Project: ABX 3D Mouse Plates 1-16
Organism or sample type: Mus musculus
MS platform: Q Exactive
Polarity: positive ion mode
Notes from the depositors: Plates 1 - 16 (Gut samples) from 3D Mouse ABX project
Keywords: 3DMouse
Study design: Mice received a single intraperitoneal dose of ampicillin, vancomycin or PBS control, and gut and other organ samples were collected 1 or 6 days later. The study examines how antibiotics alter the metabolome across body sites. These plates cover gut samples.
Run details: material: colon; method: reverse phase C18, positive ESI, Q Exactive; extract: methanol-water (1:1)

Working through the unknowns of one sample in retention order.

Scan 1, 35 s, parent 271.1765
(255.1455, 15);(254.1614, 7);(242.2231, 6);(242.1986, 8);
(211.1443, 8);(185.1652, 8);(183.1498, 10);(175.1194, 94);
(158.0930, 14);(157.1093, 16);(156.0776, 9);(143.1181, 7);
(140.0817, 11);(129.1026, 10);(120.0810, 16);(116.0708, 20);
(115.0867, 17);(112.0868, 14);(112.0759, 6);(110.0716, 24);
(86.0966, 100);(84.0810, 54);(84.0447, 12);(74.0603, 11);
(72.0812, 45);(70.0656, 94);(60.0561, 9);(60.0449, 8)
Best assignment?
Ion formula probably C12H23N4O3+.
Candidates for C12H22N4O3 [M+H]+, with the chance of each: CCCC=CC(=O)NC(CCCNC(=N)N)C(=O)O (in silico) 11%; something else 89%
Assigned peaks: 255.1455 = C11H19N4O3+ (loss of CH4); 211.1443 = C11H19N2O2+ (loss of CH4N2O); 185.1652 = C10H21N2O+ (loss of C2H2N2O2); 183.1498 = C10H19N2O+ (loss of C2H4N2O2); 175.1194 = C6H15N4O2+ (loss of C6H8O); 158.0930 = C6H12N3O2+; 157.1093 = C6H13N4O+; 156.0776 = C6H10N3O2+; 143.1181 = C7H15N2O+; 140.0817 = C6H10N3O+; 129.1026 = C6H13N2O+; 120.0810 = C8H10N+; 116.0708 = C5H10NO2+; 115.0867 = C5H11N2O+; 112.0868 = C5H10N3+; 110.0716 = C5H8N3+; 86.0966 = C5H12N+; 84.0810 = C5H10N+; 84.0447 = C4H6NO+; 74.0603 = C3H8NO+; 72.0812 = C4H10N+; 70.0656 = C4H8N+; 60.0449 = C2H6NO+

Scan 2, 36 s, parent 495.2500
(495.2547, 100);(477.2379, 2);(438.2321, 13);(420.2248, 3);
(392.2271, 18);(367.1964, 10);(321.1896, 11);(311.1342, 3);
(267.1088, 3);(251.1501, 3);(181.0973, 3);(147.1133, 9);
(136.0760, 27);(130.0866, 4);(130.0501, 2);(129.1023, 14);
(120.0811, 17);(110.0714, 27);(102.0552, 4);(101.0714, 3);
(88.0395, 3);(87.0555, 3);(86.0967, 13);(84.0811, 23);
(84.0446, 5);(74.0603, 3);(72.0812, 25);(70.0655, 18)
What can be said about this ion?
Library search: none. No confident formula. Small ions: 147.1133 C6H15N2O2+, 136.0760 C8H10NO+, 130.0866 C6H12NO2+, 130.0501 C5H8NO3+, 129.1023 C6H13N2O+, 120.0811 C8H10N+, 110.0714 C5H8N3+, 102.0552 C4H8NO2+, 101.0714 C4H9N2O+, 88.0395 C3H6NO2+, 87.0555 C3H7N2O+, 86.0967 C5H12N+, 84.0811 C5H10N+, 84.0446 C4H6NO+, 74.0603 C3H8NO+, 72.0812 C4H10N+, 70.0655 C4H8N+. Commonly read as 136.0760 (tyrosine immonium), 120.0811 (phenylalanine immonium), 110.0714 (histidine immonium), though other structures fit.

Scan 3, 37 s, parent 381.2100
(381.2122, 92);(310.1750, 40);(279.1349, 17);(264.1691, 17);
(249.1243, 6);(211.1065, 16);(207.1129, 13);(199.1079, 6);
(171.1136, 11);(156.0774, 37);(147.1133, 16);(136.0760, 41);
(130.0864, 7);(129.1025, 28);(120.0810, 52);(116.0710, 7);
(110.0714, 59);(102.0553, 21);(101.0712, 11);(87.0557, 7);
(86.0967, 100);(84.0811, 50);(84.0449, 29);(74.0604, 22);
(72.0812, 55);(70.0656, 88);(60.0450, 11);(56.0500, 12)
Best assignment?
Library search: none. No confident formula. Small ions: 147.1133 C6H15N2O2+, 136.0760 C8H10NO+, 130.0864 C6H12NO2+, 129.1025 C6H13N2O+, 120.0810 C8H10N+, 116.0710 C5H10NO2+, 110.0714 C5H8N3+, 102.0553 C4H8NO2+, 101.0712 C4H9N2O+, 87.0557 C3H7N2O+, 86.0967 C5H12N+, 84.0811 C5H10N+, 84.0449 C4H6NO+, 74.0604 C3H8NO+, 72.0812 C4H10N+, 70.0656 C4H8N+, 60.0450 C2H6NO+, 56.0500 C3H6N+. Commonly read as 136.0760 (tyrosine immonium), 120.0810 (phenylalanine immonium), 110.0714 (histidine immonium), though other structures fit.

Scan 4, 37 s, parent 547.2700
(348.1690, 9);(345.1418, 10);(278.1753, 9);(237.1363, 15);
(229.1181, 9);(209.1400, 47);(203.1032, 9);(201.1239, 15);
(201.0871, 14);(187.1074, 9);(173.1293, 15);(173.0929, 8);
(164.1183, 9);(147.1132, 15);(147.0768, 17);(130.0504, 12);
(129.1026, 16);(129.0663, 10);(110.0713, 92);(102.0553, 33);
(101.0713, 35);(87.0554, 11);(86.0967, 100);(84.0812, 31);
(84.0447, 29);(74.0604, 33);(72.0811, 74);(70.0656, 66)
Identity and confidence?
Ion C22H39N6O10+, likely [M+H]+ of C22H38N6O10; structure open. This scan alone may not settle the call.
Assigned peaks: 345.1418 = C13H21N4O7+; 278.1753 = C16H24NO3+; 237.1363 = C13H19NO3+•; 229.1181 = C10H17N2O4+; 209.1400 = C10H17N4O+; 201.1239 = C9H17N2O3+; 201.0871 = C8H13N2O4+; 187.1074 = C8H15N2O3+; 173.1293 = C8H17N2O2+; 173.0929 = C7H13N2O3+; 164.1183 = C9H14N3+; 147.1132 = C6H15N2O2+; 147.0768 = C5H11N2O3+; 130.0504 = C5H8NO3+; 129.1026 = C6H13N2O+; 129.0663 = C5H9N2O2+; 110.0713 = C5H8N3+; 102.0553 = C4H8NO2+; 101.0713 = C4H9N2O+; 87.0554 = C3H7N2O+; 86.0967 = C5H12N+; 84.0812 = C5H10N+; 84.0447 = C4H6NO+; 74.0604 = C3H8NO+; 72.0811 = C4H10N+; 70.0656 = C4H8N+

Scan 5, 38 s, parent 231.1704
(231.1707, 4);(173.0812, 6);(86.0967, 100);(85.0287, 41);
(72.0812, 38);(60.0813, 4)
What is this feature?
Ion C11H23N2O3+, likely [M+H]+ of C11H22N2O3; structure open.
Candidates for C11H22N2O3 [M+H]+, with the chance of each: H-Ile-Val-OH, CCC(C)C(N)C(=O)NC(C(=O)O)C(C)C 11%; Leucylvaline, CC(C)CC(N)C(=O)NC(C(=O)O)C(C)C 5%; something else 84%
Assigned peaks: 231.1707 = C11H23N2O3+ precursor; 86.0967 = C5H12N+; 85.0287 = C4H5O2+; 72.0812 = C4H10N+; 60.0813 = C3H10N+

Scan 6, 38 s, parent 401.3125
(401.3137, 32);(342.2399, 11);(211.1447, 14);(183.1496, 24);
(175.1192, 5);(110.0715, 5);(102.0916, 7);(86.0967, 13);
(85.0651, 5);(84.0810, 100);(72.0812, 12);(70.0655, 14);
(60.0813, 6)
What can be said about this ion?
Ion formula probably C20H41N4O4+.
Assigned peaks: 401.3137 = C20H41N4O4+ precursor; 342.2399 = C17H32N3O4+ (loss of C3H9N); 211.1447 = C11H19N2O2+; 183.1496 = C10H19N2O+; 175.1192 = C6H15N4O2+; 110.0715 = C5H8N3+; 102.0916 = C5H12NO+; 86.0967 = C5H12N+; 85.0651 = C5H9O+; 84.0810 = C5H10N+; 72.0812 = C4H10N+; 70.0655 = C4H8N+; 60.0813 = C3H10N+

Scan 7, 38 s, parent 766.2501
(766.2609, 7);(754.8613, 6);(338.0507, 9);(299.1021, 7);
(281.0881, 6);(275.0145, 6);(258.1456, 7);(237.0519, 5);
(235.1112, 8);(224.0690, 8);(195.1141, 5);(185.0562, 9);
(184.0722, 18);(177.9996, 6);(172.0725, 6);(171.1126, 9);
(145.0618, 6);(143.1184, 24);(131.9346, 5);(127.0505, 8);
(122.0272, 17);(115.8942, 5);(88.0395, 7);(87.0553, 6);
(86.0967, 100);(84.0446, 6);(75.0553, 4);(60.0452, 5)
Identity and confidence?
Ion C27H44N9O13S2+, likely [M+H]+ of C27H43N9O13S2; structure open.
Assigned peaks: 185.0562 = C7H9N2O4+; 184.0722 = C7H10N3O3+; 172.0725 = C6H10N3O3+; 171.1126 = C8H15N2O2+; 145.0618 = C5H9N2O3+; 143.1184 = C7H15N2O+; 127.0505 = C5H7N2O2+; 122.0272 = C3H8NO2S+; 88.0395 = C3H6NO2+; 87.0553 = C3H7N2O+; 86.0967 = C5H12N+; 84.0446 = C4H6NO+; 75.0553 = C2H7N2O+; 60.0452 = C2H6NO+

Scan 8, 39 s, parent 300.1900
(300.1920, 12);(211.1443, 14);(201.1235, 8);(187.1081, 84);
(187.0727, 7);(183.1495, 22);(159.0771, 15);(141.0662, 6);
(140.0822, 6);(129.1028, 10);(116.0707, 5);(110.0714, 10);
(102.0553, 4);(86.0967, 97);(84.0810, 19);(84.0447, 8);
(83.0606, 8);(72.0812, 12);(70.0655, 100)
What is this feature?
Ion C14H26N3O4+, likely [M+H]+ of C14H25N3O4; structure open.
Candidates for C14H25N3O4 [M+H]+, with the chance of each: Ile-Pro-Ala, CCC(C)C(N)C(=O)N1CCCC1C(=O)NC(C)C(=O)O 16%; Leu-Pro-Ala, CC(C)CC(N)C(=O)N1CCCC1C(=O)NC(C)C(=O)O 11%; something else 73%
Assigned peaks: 300.1920 = C14H26N3O4+ precursor; 211.1443 = C11H19N2O2+ (loss of C3H7NO2); 201.1235 = C9H17N2O3+ (loss of C5H9NO); 187.1081 = C8H15N2O3+; 183.1495 = C10H19N2O+; 159.0771 = C6H11N2O3+; 141.0662 = C6H9N2O2+; 140.0822 = C6H10N3O+; 129.1028 = C6H13N2O+; 116.0707 = C5H10NO2+; 110.0714 = C5H8N3+; 102.0553 = C4H8NO2+; 86.0967 = C5H12N+; 84.0810 = C5H10N+; 84.0447 = C4H6NO+; 83.0606 = C4H7N2+; 72.0812 = C4H10N+; 70.0655 = C4H8N+
